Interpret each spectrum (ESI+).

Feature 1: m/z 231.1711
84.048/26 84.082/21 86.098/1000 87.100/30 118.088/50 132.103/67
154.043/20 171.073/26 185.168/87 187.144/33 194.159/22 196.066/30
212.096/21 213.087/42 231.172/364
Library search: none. Candidate ion formulas, none certain: C11H23N2O3+ (score 0.81, explains 36%). If right, neutral C11H22N2O3, [M+H]+. If C11H23N2O3+: fragments: 132.103 C6H14NO2+, 118.088 C5H12NO2+, 86.098 C5H12N+. RT 0.8 min.

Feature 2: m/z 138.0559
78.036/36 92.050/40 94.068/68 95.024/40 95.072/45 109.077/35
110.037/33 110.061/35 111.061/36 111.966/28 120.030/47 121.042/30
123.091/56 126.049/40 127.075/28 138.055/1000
Composition C7H8NO2+; not identified further. This scan alone may not settle the call. RT 0.8 min.

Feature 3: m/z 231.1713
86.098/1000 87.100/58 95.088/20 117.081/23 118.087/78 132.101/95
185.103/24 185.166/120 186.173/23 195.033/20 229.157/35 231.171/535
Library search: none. No confident formula. Neutral losses: CH2O2 to 185.166. By mass alone: 118.087 C5H12NO2+. RT 0.8 min.

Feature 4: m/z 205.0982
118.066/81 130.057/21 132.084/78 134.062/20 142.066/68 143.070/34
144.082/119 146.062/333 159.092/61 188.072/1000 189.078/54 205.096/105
Likely Tryptophan, NC(Cc1c[nH]c2ccccc12)C(=O)O (C11H12N2O2, [M+H]+). Likely class: Indoles and derivatives. RT 0.8 min.
Peak formulas, by exact mass: 205.096: C11H13N2O2+ (precursor) | 188.072: C11H10NO2+ (loss of NH3) | 159.092: C10H11N2+ tryptophan immonium | 144.082: C10H10N+ (loss of CH3NO2) | 142.066: C10H8N+ (loss of CH5NO2) | 118.066: C8H8N+ (*c1c[nH]c2ccccc12)
Ranked candidates for C11H12N2O2 [M+H]+: Tryptophan, NC(Cc1c[nH]c2ccccc12)C(=O)O (0.82) | not listed (0.18)

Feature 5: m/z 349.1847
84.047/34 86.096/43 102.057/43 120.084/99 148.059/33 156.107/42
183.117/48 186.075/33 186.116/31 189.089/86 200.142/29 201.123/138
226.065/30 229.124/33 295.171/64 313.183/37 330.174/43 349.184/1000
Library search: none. No confident formula. By mass alone: 86.096 C5H12N+. Often a marker: 86.096 (leucine or isoleucine immonium); isomers are possible. RT 0.8 min.

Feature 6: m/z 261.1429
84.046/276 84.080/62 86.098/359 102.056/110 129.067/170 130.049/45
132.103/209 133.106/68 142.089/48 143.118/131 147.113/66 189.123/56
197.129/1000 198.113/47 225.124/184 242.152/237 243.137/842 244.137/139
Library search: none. No confident formula. By mass alone: 147.113 C6H15N2O2+, 132.103 C6H14NO2+. RT 0.7 min.

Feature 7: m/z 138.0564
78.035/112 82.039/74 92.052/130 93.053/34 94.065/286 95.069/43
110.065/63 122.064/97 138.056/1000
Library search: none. No confident formula. Neutral losses: CH2O2 to 92.052, C2H4O2 to 78.035. By mass alone: 94.065 C6H8N+, 78.035 C5H4N+. RT 0.8 min.

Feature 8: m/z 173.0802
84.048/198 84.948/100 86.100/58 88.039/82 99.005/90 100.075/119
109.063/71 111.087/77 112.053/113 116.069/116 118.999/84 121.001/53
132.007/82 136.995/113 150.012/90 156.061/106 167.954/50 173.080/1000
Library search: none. No confident formula. Neutral losses: CH2O2 + H2O to 109.063. RT 0.9 min.

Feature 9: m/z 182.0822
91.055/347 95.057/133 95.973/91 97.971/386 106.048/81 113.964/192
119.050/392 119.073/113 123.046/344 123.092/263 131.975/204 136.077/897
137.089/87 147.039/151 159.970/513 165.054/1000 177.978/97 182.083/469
Composition C9H12NO3+; not identified further. This scan alone may not settle the call. RT 0.7 min.

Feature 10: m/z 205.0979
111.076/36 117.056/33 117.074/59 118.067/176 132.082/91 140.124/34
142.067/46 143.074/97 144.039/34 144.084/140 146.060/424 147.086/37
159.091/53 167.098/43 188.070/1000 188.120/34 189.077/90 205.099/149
Composition C11H13N2O2+; not identified further. This scan alone may not settle the call. RT 0.8 min.

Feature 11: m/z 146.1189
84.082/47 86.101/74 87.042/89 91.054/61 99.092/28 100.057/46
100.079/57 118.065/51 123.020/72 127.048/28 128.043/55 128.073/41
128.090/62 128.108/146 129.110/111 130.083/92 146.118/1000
Tentative composition C7H16NO2+. This scan alone may not settle the call. RT 0.8 min.

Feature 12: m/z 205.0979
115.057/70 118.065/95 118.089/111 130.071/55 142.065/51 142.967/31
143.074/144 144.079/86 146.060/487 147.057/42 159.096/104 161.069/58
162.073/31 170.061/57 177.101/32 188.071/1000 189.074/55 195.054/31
Likely Tryptophan, NC(Cc1c[nH]c2ccccc12)C(=O)O (C11H12N2O2, [M+H]+). Likely class: Indoles and derivatives. This scan alone may not settle the call. RT 0.8 min.
Peak formulas, by exact mass: 188.071: C11H10NO2+ (loss of NH3) | 170.061: C11H8NO+ (loss of H2O + NH3) | 147.057: C8H7N2O+ (loss of C3H6O) | 146.060: C9H8NO+ (loss of C2H5NO) | 143.074: C10H9N+• | 118.065: C8H8N+ (*c1c[nH]c2ccccc12)
Ranked candidates for C11H12N2O2 [M+H]+: Tryptophan, NC(Cc1c[nH]c2ccccc12)C(=O)O (0.79) | not listed (0.21)

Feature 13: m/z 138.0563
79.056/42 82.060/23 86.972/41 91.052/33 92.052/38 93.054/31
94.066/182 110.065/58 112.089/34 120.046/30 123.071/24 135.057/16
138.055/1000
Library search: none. No confident formula. Neutral losses: H2O to 120.046, CO2 to 94.066. By mass alone: 94.066 C6H8N+. RT 0.8 min.

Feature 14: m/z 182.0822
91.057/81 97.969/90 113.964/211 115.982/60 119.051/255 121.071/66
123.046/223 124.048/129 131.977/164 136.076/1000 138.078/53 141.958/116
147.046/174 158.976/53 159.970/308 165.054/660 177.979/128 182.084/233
Composition C9H12NO3+; not identified further. This scan alone may not settle the call. RT 0.7 min.

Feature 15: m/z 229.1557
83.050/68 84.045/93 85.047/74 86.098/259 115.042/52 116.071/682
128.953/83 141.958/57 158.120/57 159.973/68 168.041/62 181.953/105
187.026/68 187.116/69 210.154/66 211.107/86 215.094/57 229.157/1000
Likely formula C11H20N2O3 ([M+H]+, ion C11H21N2O3+). Likely class: Carboxylic acids and derivatives. RT 0.7 min.
Peak formulas, by exact mass: 229.157: C11H21N2O3+ (precursor) | 116.071: C5H10NO2+ (loss of C6H11NO) | 84.045: C4H6NO+ (loss of C7H15NO2) | 83.050: C5H7O+ (loss of C6H14N2O2)

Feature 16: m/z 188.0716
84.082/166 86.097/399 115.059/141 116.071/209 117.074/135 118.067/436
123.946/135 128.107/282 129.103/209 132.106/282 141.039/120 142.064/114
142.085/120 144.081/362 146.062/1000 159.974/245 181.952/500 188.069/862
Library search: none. No confident formula. Neutral losses: C2H2O to 146.062, CO2 to 144.081. By mass alone: 144.081 C10H10N+. RT 0.9 min.

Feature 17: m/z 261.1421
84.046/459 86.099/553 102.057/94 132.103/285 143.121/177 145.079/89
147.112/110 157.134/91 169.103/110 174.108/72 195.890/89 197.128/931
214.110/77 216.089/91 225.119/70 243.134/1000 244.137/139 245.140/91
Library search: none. No confident formula. By mass alone: 169.103 C13H13+. RT 0.7 min.

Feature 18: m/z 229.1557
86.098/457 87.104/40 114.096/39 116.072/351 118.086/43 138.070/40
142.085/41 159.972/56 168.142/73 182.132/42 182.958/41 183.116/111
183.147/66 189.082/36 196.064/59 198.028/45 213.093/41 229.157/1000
Likely formula C11H20N2O3 ([M+H]+, ion C11H21N2O3+). Likely class: Carboxylic acids and derivatives. RT 0.7 min.
Peak formulas, by exact mass: 229.157: C11H21N2O3+ (precursor) | 118.086: C5H12NO2+ (loss of C6H9NO) | 116.072: C5H10NO2+ (loss of C6H11NO) | 86.098: C5H12N+ (loss of C6H9NO3)
Ranked candidates for C11H20N2O3 [M+H]+: Leucylproline, CC(C)CC(N)C(=O)N1CCCC1C(=O)O (0.14) | H-Ile-Pro-OH, CCC(C)C(N)C(=O)N1CCCC1C(=O)O (0.05) | not listed (0.81)

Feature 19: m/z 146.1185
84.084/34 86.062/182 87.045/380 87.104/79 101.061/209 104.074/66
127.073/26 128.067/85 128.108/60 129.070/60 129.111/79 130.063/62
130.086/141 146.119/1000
Tentative composition C7H16NO2+. RT 0.7 min.

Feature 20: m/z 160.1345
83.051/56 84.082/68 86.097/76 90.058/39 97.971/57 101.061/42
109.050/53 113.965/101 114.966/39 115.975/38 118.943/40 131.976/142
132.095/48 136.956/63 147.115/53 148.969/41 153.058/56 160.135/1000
Composition C8H18NO2+; not identified further. This scan alone may not settle the call. RT 0.7 min.

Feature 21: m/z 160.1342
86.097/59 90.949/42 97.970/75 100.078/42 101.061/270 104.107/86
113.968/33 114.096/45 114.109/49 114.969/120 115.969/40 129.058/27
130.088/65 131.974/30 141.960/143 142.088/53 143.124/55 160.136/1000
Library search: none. No confident formula. Neutral losses: C3H9N to 101.061. By mass alone: 104.107 C5H14NO+, 86.097 C5H12N+. Often a marker: 104.107 (choline), 86.097 (leucine or isoleucine immonium); isomers are possible. RT 0.7 min.

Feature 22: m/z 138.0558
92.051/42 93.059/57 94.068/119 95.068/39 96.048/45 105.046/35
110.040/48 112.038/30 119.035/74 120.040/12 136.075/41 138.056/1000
Composition C7H8NO2+; not identified further. This scan alone may not settle the call. RT 0.9 min.

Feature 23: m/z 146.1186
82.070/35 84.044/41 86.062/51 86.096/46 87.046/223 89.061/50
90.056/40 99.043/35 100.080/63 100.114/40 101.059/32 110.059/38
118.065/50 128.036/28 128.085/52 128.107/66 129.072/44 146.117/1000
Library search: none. No confident formula. Neutral losses: H2O to 128.107, CH2O2 to 100.114, C4H8 to 90.056, C3H9N to 87.046. By mass alone: 90.056 C3H8NO2+, 89.061 C4H9O2+, 86.096 C5H12N+. Often a marker: 89.061 (polyethylene glycol unit), 86.096 (leucine or isoleucine immonium); isomers are possible. RT 0.8 min.

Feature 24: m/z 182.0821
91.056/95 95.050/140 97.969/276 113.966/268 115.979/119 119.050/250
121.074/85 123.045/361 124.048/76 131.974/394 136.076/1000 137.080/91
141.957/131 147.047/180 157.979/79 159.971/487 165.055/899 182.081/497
Tentatively Tyrosine, NC(Cc1ccc(O)cc1)C(=O)O (C9H11NO3, [M+H]+). RT 0.7 min.
Peak formulas, by exact mass: 182.081: C9H12NO3+ (precursor) | 165.055: C9H9O3+ (loss of NH3) | 136.076: C8H10NO+ (loss of CH2O2) | 123.045: C7H7O2+ (loss of C2H5NO) | 119.050: C8H7O+ (loss of CH5NO2) | 95.050: C6H7O+ (loss of C3H5NO2)
Ranked candidates for C9H11NO3 [M+H]+: Tyrosine, NC(Cc1ccc(O)cc1)C(=O)O (0.58) | o-Tyrosine, NC(Cc1ccccc1O)C(=O)O (0.04) | not listed (0.38)

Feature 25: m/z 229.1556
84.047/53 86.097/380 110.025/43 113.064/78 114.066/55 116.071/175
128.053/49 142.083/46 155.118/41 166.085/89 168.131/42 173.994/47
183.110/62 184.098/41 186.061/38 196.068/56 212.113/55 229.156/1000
Tentative composition C11H21N2O3+. Likely class: Carboxylic acids and derivatives. RT 0.7 min.
Peak formulas, by exact mass: 229.156: C11H21N2O3+ (precursor) | 184.098: C9H14NO3+ (loss of C2H7N) | 155.118: C8H15N2O+ (loss of C3H6O2) | 116.071: C5H10NO2+ (loss of C6H11NO) | 110.025: C5H4NO2+ (loss of C6H17NO) | 86.097: C5H12N+ (loss of C6H9NO3)

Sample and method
Source: Homo sapiens
Mass spectrometer: maXis
Study design: Fecal samples from American Gut participants were profiled by untargeted LC-MS/MS to demonstrate feature-based molecular networking. Participants are grouped by how many types of plants they eat per week, and other lifestyle factors are recorded.
Preparation in this study: Fecal extracts analysed by untargeted LC-MS/MS on a Bruker maXis qTOF mass spectrometer.
Material: feces
Plant types per week: fewer than 5
Method: maXis qTOF LC-MS/MS
Study: Feature-Based Molecular Networking Workshop - American Gut subset with metadata for plant consumption
